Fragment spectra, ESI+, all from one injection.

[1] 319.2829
57.0697 [390] C4H9+
59.0489 [73] C3H7O+
69.0697 [32]
71.0853 [338] C5H11+
73.0282 [23]
73.0646 [20]
84.9595 [52]
85.1009 [208] C6H13+
89.0594 [999]
90.0628 [23]
90.9763 [932]
97.1007 [20]
99.1166 [24]
107.0698 [67] C4H11O3+
133.0855 [145]
144.0652 [43]
151.0960 [199] C6H15O4+
204.9564 [146]
216.9499 [76]
217.0915 [43]
218.9830 [20]
232.9272 [61]
234.9606 [45]
270.9365 [21]
284.9331 [24]
-> Likely Triethylene Glycol Monododecyl Ether, CCCCCCCCCCCCOCCOCCOCCO or a close isomer (C18H38O4, [M+H]+). Likely class: Organooxygen compounds. Confidence 0.73. RT 6.4 min.
Ranked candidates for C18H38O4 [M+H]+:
  Triethylene Glycol Monododecyl Ether, CCCCCCCCCCCCOCCOCCOCCO, p=0.10
  other, p=0.90

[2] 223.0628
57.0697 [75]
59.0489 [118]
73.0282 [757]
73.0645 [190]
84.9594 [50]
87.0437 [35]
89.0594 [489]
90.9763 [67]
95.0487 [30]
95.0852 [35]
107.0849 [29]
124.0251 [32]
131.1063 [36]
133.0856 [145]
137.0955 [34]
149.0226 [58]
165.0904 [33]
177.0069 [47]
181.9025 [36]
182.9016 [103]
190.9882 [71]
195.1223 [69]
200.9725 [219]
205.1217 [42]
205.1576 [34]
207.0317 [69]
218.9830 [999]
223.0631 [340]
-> Low-mass fragments fit 133.0856 C6H13O3+, 89.0594 C4H9O2+, 73.0645 C4H9O+, 73.0282 C3H5O2+, 59.0489 C3H7O+, 57.0697 C4H9+. Commonly read as 89.0594 (polyethylene glycol unit), though other structures fit. RT 6.4 min.

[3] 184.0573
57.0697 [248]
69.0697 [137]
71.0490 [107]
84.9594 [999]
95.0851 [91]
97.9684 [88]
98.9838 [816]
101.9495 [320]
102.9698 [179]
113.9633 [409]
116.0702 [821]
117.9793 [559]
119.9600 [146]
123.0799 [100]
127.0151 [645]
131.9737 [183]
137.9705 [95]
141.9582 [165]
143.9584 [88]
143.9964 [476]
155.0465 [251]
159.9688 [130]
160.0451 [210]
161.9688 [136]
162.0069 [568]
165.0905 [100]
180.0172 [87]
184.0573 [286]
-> Tentative composition C6H11NNaO4+. Some main peaks are unassigned, so the spectrum may be mixed. RT 6.4 min.

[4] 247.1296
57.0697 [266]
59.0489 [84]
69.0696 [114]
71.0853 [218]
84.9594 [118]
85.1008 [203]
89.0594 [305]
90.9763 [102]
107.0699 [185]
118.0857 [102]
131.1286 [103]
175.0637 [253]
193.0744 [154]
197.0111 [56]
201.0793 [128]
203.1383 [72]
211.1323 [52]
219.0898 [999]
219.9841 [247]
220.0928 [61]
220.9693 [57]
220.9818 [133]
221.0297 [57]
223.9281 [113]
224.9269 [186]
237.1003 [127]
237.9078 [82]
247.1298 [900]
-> Low-mass fragments fit 131.1286 C5H15N4+, 118.0857 C5H12NO2+, 107.0699 C4H11O3+, 89.0594 C4H9O2+, 85.1008 C6H13+, 71.0853 C5H11+, 69.0696 C5H9+, 59.0489 C3H7O+, 57.0697 C4H9+. Commonly read as 89.0594 (polyethylene glycol unit), though other structures fit. RT 6.4 min.

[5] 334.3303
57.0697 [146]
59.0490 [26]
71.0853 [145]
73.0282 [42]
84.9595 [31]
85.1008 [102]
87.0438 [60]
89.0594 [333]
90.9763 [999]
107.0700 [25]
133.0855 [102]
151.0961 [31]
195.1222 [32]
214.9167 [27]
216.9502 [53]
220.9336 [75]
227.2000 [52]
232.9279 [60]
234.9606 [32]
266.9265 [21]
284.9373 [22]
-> Tentative composition C19H44NO3+. This scan alone may not settle the call. Some main peaks are unassigned, so the spectrum may be mixed. RT 6.4 min.

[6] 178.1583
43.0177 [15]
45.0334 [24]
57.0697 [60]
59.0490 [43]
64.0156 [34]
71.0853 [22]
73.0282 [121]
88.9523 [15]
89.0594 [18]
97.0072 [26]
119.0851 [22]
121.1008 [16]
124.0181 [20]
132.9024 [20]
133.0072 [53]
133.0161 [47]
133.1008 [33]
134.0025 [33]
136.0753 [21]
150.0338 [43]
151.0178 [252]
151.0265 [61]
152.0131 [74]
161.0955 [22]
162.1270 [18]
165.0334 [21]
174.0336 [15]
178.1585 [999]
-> Tentative composition C12H20N+. This scan alone may not settle the call. RT 6.5 min.

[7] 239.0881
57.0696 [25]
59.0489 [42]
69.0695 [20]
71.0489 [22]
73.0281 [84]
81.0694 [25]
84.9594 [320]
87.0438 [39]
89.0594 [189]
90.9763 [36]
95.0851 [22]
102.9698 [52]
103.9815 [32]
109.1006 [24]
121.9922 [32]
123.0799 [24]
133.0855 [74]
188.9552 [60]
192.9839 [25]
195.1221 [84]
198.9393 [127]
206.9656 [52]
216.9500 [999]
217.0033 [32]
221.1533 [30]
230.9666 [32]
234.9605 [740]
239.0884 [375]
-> Tentative composition C10H16NaO5+. The call may need more than this one scan. Some main peaks are unassigned, so the spectrum may be mixed. RT 6.5 min.

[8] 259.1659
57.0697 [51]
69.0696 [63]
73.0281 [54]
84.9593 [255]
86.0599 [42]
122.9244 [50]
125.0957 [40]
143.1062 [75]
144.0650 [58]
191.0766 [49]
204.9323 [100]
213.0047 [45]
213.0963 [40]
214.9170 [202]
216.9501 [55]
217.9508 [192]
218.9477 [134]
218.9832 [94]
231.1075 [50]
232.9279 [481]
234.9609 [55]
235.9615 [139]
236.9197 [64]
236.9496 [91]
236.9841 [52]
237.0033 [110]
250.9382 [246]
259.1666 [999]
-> Low-mass fragments fit 144.0650 C6H10NO3+, 143.1062 C8H15O2+, 125.0957 C8H13O+, 86.0599 C4H8NO+, 73.0281 C3H5O2+, 69.0696 C5H9+, 57.0697 C4H9+. RT 6.5 min.

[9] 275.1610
57.0697 [677] C4H9+
59.0490 [73] C3H7O+
69.0696 [38] C5H9+
71.0853 [540] C5H11+
73.0282 [77] C3H5O2+
84.9594 [55]
85.1009 [372] C6H13+
89.0594 [877]
90.9763 [833]
99.1164 [30]
107.0699 [570] C4H11O3+
189.0966 [73]
206.9540 [30]
210.9499 [46]
214.9354 [40]
216.9492 [44]
220.9049 [60]
220.9800 [48]
229.1283 [103]
232.9452 [28]
234.9500 [27]
247.1384 [410]
248.1404 [65]
248.8998 [58]
251.9214 [35]
251.9509 [27]
252.9615 [34]
275.1610 [999] C15H24NaO3+ (precursor)
-> C15H24NaO3+; most likely C15H24O3 as [M+Na]+. No structure assigned. This ion alone may not settle the call. Confidence 0.74. RT 6.5 min.

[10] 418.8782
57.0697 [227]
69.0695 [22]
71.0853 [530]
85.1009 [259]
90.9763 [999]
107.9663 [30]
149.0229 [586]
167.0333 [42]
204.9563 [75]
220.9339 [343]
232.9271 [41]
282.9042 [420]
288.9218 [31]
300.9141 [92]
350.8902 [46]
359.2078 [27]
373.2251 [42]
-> Likely inorganic or metal-containing ion. Confidence 0.80. RT 6.6 min.

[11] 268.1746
57.0697 [54] C4H9+
59.0490 [73] C3H7O+
69.0697 [91] C5H9+
71.0489 [56] C4H7O+
73.0282 [999] C3H5O2+
81.0696 [46] C6H9+
89.0594 [380] C4H9O2+
95.0852 [53] C7H11+
98.9838 [208]
107.0851 [46] C8H11+
109.1008 [52] C8H13+
121.1008 [53] C9H13+
125.0958 [57] C8H13O+
127.0751 [77] C7H11O2+
133.0855 [177] C6H13O3+
135.0801 [51] C9H11O+
145.1008 [48]
191.1425 [49]
195.1221 [194] C8H19O5+
200.9724 [130]
207.1377 [49]
218.9830 [672]
220.9802 [89]
221.9818 [126]
233.1526 [72]
245.9941 [79]
249.1480 [50]
250.1774 [61]
-> C11H26NO6+; most likely C11H22O6 as [M+NH4]+. No structure assigned. Confidence 0.89. RT 6.6 min.

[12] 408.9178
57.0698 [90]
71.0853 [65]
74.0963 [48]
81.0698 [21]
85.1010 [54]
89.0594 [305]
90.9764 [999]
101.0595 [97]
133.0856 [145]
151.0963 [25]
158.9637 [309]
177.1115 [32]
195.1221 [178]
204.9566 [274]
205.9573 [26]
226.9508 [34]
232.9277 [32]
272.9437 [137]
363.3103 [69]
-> Likely inorganic or metal-containing ion. This scan alone may not settle the call. Confidence 0.78. RT 6.6 min.

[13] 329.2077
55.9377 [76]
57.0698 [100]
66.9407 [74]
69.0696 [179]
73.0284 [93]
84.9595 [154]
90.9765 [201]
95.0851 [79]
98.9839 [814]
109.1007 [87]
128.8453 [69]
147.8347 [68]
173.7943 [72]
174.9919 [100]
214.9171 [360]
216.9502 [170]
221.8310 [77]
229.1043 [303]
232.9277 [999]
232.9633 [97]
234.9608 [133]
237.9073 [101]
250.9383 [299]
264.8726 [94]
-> Ion formula C16H34KO4+; adduct and structure open. This ion alone may not settle the call. RT 6.6 min.

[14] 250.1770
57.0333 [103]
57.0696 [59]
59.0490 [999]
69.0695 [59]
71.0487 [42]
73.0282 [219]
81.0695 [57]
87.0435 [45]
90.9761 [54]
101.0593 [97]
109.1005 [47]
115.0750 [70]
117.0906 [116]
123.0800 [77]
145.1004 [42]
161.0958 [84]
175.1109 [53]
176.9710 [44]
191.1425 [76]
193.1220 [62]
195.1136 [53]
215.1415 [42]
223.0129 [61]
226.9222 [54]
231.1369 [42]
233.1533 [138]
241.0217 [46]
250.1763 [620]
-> Low-mass fragments fit 117.0906 C6H13O2+, 115.0750 C6H11O2+, 101.0593 C5H9O2+, 81.0695 C6H9+, 73.0282 C3H5O2+, 69.0695 C5H9+, 59.0490 C3H7O+, 57.0696 C4H9+, 57.0333 C3H5O+. RT 6.6 min.

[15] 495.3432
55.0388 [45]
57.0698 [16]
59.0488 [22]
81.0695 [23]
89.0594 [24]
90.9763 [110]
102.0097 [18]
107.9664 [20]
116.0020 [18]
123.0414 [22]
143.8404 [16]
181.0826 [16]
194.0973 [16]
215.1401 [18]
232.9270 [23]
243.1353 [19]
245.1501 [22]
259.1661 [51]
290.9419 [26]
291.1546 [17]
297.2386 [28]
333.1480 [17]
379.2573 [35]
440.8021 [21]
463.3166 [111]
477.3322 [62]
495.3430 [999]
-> Neutral losses: H2O to 477.3322, CH4O to 463.3166. Low-mass fragments fit 89.0594 C4H9O2+, 81.0695 C6H9+, 59.0488 C3H7O+, 57.0698 C4H9+. Commonly read as 89.0594 (polyethylene glycol unit), though other structures fit. RT 6.6 min.

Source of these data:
Source: Archangium primigenium
Acquired on: Orbitrap Fusion
Method: Orbitrap Fusion
Title: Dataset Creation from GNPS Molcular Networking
Tags: Archangium
